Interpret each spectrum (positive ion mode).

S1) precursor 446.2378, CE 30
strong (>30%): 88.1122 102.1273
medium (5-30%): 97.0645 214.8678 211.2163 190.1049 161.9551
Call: Low-mass fragments fit 102.1273 C6H16N+, 97.0645 C6H9O+, 88.1122 C5H14N+. The spectrum may be mixed. Retention time: 29.8 min.

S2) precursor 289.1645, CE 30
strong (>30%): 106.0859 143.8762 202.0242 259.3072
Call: Best ion formula, uncertain: C14H25O6+. This ion alone may not settle the call. Much of the strong signal is not assigned to this ion. Retention time: 29.7 min.

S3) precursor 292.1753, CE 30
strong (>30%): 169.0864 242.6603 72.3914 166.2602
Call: Best ion formula, uncertain: C13H26NO6+. This ion alone may not settle the call. Much of the strong signal is not assigned to this ion. The spectrum may be mixed. Retention time: 30.0 min.

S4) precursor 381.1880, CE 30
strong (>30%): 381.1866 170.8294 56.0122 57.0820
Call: Best ion formula, uncertain: C18H30NaO7+. This ion alone may not settle the call. Much of the strong signal is not assigned to this ion. The spectrum may be mixed. Retention time: 29.5 min.

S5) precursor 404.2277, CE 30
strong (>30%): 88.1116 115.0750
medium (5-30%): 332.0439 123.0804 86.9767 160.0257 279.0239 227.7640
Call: Low-mass fragments fit 123.0804 C8H11O+, 115.0750 C6H11O2+, 88.1116 C5H14N+. The spectrum may be mixed. Retention time: 29.5 min.

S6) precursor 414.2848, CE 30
strong (>30%): 88.1121 [C5H14N+] 74.0968 [C4H12N+] 328.2401 151.8479
Call: Best ion formula, uncertain: C22H40NO6+. This ion alone may not settle the call. (p = 0.69) The spectrum may be mixed. Retention time: 29.4 min.

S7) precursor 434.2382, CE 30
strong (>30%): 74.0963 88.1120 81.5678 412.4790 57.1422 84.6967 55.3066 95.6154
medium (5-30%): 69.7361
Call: Best ion formula, uncertain: C20H36NO9+. This scan alone may not settle the call. Much of the strong signal is not assigned to this ion. The spectrum may be mixed. Retention time: 29.4 min.

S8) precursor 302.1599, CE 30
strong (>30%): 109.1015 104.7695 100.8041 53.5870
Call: The ion is C14H24NO6+. This scan alone may not settle the call. Much of the strong signal is not assigned to this ion. The spectrum may be mixed. Retention time: 29.7 min.

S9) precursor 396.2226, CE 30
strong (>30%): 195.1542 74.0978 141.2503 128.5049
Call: Best ion formula, uncertain: C17H34NO9+. This ion alone may not settle the call. Much of the strong signal is not assigned to this ion. Retention time: 30.0 min.

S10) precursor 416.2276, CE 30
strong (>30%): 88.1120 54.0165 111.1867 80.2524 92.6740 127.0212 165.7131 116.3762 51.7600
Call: Best ion formula, uncertain: C20H34NO8+. This ion alone may not settle the call. Much of the strong signal is not assigned to this ion. The spectrum may be mixed. Retention time: 29.6 min.

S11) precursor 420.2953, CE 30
strong (>30%): 99.0445 [C5H7O2+] 113.0599 [C6H9O2+] 101.0594 [C5H9O2+] 97.0648 [C6H9O+] 192.0831
Call: Best ion formula, uncertain: C21H42NO7+. This scan alone may not settle the call. (p = 0.83) The spectrum may be mixed. Retention time: 29.4 min.

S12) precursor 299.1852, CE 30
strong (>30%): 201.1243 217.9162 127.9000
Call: Best ion formula, uncertain: C16H27O5+. This ion alone may not settle the call. Much of the strong signal is not assigned to this ion. The spectrum may be mixed. Retention time: 29.6 min.

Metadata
Instrument: Thermo Orbitrap ID-X Tribrid
Run type: pooled QC
Method: positive mode lipidomics, C18
Run details: chromatography: Reversed phase; Thermo Accucore Vanquish C18+ UHPLC (100 x 2.1mm, 1.5um); material: Worms
Title: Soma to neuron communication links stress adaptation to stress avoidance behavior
